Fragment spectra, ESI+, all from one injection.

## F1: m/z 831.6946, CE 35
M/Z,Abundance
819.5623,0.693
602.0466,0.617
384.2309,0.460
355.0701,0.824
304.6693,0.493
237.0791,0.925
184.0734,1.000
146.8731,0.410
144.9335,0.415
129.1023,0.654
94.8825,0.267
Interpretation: Tentatively the lipid SM 42:0;O4 (C47H97N2O8P, [M+H-H2O]+). Observed at 14.2 min.

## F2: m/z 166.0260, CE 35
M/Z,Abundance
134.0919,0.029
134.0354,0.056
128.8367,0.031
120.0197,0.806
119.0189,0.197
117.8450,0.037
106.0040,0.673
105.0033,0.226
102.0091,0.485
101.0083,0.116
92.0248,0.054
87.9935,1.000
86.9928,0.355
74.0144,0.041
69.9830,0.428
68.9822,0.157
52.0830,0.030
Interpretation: Precursor loses CH2O2 to 120.0197, C2H4O2 to 106.0040, CH2O2 + H2O to 102.0091. By mass alone: 92.0248 C4H2N3+. Observed at 14.2 min.

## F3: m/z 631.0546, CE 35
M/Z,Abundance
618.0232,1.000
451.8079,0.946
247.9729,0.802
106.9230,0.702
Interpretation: Reads as inorganic or metal-containing ion. Observed at 14.2 min.

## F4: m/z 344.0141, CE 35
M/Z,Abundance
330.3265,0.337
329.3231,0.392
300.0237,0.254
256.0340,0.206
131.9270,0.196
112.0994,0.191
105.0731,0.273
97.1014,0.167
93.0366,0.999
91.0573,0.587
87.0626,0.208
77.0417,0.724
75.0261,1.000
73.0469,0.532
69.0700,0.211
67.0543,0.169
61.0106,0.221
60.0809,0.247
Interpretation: By mass alone: 97.1014 C7H13+, 69.0700 C5H9+, 67.0543 C5H7+, 60.0809 C3H10N+. The spectrum may be mixed. Observed at 14.2 min.

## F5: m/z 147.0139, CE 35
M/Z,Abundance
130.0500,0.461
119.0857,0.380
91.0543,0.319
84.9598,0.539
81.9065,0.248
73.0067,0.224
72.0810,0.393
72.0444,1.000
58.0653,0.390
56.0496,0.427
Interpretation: No confident match or formula. Observed at 14.3 min.

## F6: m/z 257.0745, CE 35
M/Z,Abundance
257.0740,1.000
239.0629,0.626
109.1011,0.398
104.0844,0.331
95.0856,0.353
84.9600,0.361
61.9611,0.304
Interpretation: Best ion formula, uncertain: C8H14N2NaO6+. Another ion of the same compound would help confirm this. Observed at 14.3 min.

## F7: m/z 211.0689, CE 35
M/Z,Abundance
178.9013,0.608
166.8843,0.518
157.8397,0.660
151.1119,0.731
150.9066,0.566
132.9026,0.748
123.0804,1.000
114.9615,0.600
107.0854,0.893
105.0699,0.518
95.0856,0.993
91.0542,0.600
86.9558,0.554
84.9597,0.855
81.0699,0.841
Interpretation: Best ion formula, uncertain: C7H12N2NaO4+. Another ion of the same compound would help confirm this. Much of the strong signal is not assigned to this ion. The spectrum may be mixed. Observed at 14.3 min.

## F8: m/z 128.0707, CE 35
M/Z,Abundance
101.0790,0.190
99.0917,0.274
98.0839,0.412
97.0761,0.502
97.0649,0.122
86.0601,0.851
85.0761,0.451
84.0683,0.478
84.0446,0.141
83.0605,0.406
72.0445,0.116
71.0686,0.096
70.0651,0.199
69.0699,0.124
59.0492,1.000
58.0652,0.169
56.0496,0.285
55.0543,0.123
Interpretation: Likely formula C6H9NO2 ([M+H]+, ion C6H10NO2+). Observed at 14.3 min.
Annotated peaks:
55.0543 C4H7+ loss of C2H3NO2
56.0496 C3H6N+ loss of C3H4O2
58.0652 C3H8N+ loss of C3H2O2
59.0492 C3H7O+ loss of C3H3NO
69.0699 C5H9+ loss of CHNO2
70.0651 C4H8N+ loss of C2H2O2
72.0445 C3H6NO+ loss of C3H4O
84.0446 C4H6NO+ loss of C2H4O
86.0601 C4H8NO+ loss of C2H2O

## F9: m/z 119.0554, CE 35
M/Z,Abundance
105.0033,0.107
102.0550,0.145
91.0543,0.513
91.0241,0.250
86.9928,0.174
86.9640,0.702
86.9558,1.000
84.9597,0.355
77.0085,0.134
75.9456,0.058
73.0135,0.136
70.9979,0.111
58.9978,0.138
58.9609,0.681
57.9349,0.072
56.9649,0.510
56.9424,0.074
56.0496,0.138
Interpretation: Unassigned. The spectrum may be mixed. Observed at 14.3 min.

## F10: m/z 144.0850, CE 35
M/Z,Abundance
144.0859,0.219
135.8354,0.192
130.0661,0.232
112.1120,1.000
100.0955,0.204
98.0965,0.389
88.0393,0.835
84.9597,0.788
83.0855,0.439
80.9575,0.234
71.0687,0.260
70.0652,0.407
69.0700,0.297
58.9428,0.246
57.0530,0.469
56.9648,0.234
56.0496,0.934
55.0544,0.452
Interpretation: The ion is C6H11N2O2+. What was isolated is the M+1 isotope of that ion. Observed at 14.3 min.

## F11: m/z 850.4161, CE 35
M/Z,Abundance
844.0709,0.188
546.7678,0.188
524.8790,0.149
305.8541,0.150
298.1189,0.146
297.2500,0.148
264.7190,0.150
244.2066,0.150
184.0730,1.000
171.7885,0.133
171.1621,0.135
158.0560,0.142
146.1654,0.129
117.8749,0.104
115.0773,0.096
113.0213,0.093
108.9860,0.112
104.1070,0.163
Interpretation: By mass alone: 146.1654 C7H20N3+, 104.1070 C5H14NO+. Possible markers: 104.1070 (choline). Observed at 14.3 min.

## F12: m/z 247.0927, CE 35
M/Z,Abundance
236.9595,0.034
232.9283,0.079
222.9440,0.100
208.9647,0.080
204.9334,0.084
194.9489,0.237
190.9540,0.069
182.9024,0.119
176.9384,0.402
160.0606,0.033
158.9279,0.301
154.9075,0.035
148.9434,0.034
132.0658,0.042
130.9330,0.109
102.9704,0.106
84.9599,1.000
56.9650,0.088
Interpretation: The ion is C9H15N2O6+. This scan alone may not settle the call. Much of the strong signal is not assigned to this ion. The spectrum may be mixed. Observed at 14.3 min.

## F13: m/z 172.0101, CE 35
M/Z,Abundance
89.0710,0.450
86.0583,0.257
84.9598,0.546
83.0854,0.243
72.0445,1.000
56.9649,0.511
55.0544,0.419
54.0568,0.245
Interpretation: No confident match or formula. Observed at 14.3 min.

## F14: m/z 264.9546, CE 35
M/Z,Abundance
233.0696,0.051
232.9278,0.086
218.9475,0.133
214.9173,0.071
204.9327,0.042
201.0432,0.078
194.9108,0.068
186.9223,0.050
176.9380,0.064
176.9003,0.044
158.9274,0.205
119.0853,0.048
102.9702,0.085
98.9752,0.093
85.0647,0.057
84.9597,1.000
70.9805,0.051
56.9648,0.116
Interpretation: Reads as inorganic or metal-containing ion. Observed at 14.4 min.

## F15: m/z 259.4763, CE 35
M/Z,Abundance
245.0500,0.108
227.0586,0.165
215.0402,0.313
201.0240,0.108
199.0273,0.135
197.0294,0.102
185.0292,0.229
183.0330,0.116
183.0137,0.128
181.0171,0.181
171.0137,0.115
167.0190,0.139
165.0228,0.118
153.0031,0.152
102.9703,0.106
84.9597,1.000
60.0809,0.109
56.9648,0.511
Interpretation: Unknown. The spectrum may be mixed. Observed at 14.4 min.

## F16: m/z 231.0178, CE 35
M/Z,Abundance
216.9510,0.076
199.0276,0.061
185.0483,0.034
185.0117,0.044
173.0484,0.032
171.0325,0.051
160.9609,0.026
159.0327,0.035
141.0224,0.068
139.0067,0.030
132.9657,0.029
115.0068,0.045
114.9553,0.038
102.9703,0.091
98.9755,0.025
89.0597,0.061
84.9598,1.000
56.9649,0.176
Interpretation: Precursor loses C6H10O4 to 84.9598. By mass alone: 89.0597 C4H9O2+. The spectrum may be mixed. Observed at 14.4 min.

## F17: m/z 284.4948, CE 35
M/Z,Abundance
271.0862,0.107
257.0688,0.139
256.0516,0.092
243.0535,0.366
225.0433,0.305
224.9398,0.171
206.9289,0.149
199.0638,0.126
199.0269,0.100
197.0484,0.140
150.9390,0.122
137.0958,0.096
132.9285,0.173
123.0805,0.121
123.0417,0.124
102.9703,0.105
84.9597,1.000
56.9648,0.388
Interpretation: No annotation. The spectrum may be mixed. Observed at 14.4 min.

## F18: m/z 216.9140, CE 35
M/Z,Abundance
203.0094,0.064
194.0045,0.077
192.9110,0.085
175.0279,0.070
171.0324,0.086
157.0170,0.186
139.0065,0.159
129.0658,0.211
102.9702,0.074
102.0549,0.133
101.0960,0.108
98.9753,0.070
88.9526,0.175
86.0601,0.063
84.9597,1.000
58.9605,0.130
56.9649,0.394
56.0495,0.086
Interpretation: Not annotated. The spectrum may be mixed. Observed at 14.4 min.

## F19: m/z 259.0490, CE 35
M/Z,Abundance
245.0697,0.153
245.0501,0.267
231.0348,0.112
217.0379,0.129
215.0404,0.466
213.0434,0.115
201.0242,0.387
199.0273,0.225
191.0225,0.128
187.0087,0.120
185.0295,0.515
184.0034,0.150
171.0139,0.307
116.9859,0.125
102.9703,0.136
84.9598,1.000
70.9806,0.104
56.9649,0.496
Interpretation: Not annotated. The spectrum may be mixed. Observed at 14.4 min.

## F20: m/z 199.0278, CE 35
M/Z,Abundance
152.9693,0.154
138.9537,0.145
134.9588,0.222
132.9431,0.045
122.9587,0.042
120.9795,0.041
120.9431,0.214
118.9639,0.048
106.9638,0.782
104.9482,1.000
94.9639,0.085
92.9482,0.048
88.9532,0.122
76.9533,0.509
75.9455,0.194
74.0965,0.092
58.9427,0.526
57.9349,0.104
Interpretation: Reads as inorganic or metal-containing ion. The spectrum may be mixed. Observed at 14.4 min.

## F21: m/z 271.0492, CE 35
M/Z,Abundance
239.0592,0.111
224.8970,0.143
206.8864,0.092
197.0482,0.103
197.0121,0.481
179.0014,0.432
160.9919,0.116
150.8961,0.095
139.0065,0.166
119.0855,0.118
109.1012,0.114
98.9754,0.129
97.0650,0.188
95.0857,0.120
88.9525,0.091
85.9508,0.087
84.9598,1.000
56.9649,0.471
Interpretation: By mass alone: 119.0855 C9H11+, 97.0650 C6H9O+, 95.0857 C7H11+. The spectrum may be mixed. Observed at 14.5 min.

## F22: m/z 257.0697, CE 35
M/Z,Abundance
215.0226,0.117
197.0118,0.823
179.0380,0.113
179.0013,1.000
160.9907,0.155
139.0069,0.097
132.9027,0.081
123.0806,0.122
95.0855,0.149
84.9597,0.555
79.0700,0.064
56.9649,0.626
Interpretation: Precursor loses C3H6 to 215.0226. By mass alone: 123.0806 C8H11O+, 95.0855 C7H11+. Observed at 14.5 min.

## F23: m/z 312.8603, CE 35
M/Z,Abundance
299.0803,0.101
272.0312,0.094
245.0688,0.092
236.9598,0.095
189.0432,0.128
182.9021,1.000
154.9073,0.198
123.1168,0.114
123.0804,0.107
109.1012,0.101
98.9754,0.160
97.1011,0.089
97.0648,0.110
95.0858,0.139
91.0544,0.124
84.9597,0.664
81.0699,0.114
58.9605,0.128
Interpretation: By mass alone: 109.1012 C8H13+, 97.1011 C7H13+, 97.0648 C6H9O+, 95.0858 C7H11+, 91.0544 C7H7+, 81.0699 C6H9+. Observed at 14.5 min.

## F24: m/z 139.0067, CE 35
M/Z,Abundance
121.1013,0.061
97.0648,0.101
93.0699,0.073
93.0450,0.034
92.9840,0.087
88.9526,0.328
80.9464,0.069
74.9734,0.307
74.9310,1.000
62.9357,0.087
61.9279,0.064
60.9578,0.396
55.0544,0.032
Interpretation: Reads as inorganic or metal-containing ion. The spectrum may be mixed. Observed at 14.5 min.

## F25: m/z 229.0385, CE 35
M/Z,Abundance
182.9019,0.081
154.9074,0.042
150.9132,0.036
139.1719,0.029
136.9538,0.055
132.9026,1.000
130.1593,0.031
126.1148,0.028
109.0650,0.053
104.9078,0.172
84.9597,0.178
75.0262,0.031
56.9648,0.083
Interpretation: Reads as inorganic or metal-containing ion. The spectrum may be mixed. Observed at 14.5 min.

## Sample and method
Mass spectrometer: Thermo Orbitrap ID-X tribrid
Run type: pooled QC
This injection: material: Blood (plasma); chromatography: Reversed phase; Thermo Accucore C18 (100 2.1mm, 2.6um)
Project: Metabolomics of COVID patients
